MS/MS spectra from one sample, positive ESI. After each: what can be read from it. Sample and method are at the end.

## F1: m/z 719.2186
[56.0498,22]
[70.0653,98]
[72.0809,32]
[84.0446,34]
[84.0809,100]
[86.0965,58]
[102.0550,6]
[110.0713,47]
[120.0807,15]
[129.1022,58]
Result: Low-mass fragments fit 129.1022 C6H13N2O+, 120.0807 C8H10N+, 110.0713 C5H8N3+, 102.0550 C4H8NO2+, 86.0965 C5H12N+, 84.0809 C5H10N+, 84.0446 C4H6NO+, 72.0809 C4H10N+, 70.0653 C4H8N+, 56.0498 C3H6N+. RT 369 s.

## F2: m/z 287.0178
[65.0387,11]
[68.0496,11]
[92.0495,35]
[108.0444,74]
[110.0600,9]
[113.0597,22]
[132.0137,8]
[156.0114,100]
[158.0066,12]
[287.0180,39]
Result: Low-mass fragments fit 110.0600 C6H8NO+, 108.0444 C6H6NO+, 68.0496 C4H6N+, 65.0387 C5H5+. RT 157 s.

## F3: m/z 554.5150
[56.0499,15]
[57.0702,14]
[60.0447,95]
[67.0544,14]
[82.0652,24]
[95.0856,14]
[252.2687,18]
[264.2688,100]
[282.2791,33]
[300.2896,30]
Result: Likely the lipid Cer 34:1;O3 (C34H67NO4, [M+H]+). Estimated probability 0.83. RT 217 s.
Peak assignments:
56.0499 C3H6N+
57.0702 C4H9+
60.0447 C2H6NO+
67.0544 C5H7+
82.0652 C5H8N+
95.0856 C7H11+
252.2687 C17H34N+
264.2688 C18H34N+
282.2791 C18H36NO+
300.2896 C18H38NO2+

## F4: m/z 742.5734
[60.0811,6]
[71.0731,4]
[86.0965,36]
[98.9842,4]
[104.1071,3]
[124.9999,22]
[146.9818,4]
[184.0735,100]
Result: Likely the lipid PC O-34:3 (C42H80NO7P, [M+H]+). Estimated probability 0.88. RT 269 s.
Peak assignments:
60.0811 C3H10N+
86.0965 C5H12N+
124.9999 C2H6O4P+
184.0735 C5H15NO4P+

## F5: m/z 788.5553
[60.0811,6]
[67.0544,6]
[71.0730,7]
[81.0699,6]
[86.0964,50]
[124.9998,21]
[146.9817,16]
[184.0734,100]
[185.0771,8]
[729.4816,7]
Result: Best ion formula, uncertain: C44H80NNaO7P+. Class: Glycerophospholipids. Estimated probability 0.89. RT 267 s.
Peak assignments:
60.0811 C3H10N+
67.0544 C5H7+
81.0699 C6H9+
86.0964 C5H12N+
146.9817 C2H5NaO4P+
729.4816 C41H71NaO7P+

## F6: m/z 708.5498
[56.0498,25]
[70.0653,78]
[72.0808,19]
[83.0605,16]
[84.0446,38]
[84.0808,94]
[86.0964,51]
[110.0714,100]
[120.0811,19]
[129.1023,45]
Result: Low-mass fragments fit 129.1023 C6H13N2O+, 120.0811 C8H10N+, 110.0714 C5H8N3+, 86.0964 C5H12N+, 84.0808 C5H10N+, 84.0446 C4H6NO+, 83.0605 C4H7N2+, 72.0808 C4H10N+, 70.0653 C4H8N+, 56.0498 C3H6N+. RT 368 s.

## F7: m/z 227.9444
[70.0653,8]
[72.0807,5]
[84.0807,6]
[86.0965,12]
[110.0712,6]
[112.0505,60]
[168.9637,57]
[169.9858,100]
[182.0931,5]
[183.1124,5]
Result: No annotation. RT 23 s.

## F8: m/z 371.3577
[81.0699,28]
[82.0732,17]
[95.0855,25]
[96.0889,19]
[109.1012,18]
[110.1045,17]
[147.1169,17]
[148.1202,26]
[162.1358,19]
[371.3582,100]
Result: Low-mass fragments fit 147.1169 C11H15+, 109.1012 C8H13+, 95.0855 C7H11+, 81.0699 C6H9+. RT 231 s.

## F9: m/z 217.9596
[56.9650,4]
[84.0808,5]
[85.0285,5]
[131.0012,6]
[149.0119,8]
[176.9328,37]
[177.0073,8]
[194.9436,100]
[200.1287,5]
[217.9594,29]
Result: Likely salt cluster ion: C4H7NO3NaK2+. Estimated probability 0.97. RT 136 s.

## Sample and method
Source: Mus musculus
Acquired on: Q Exactive
Preparation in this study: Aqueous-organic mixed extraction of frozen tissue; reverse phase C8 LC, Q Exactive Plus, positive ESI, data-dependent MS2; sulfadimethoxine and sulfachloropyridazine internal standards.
Sample: setting: 5 cm from anus; method: reverse phase C8, positive ESI, Q Exactive Plus, ddMS2; health: Chagas disease; material: large intestine tissue; treatment: Trypanosoma cruzi infection; time: 12 days post infection
Study: Mice GIMap Large-Intestine Positive
Repository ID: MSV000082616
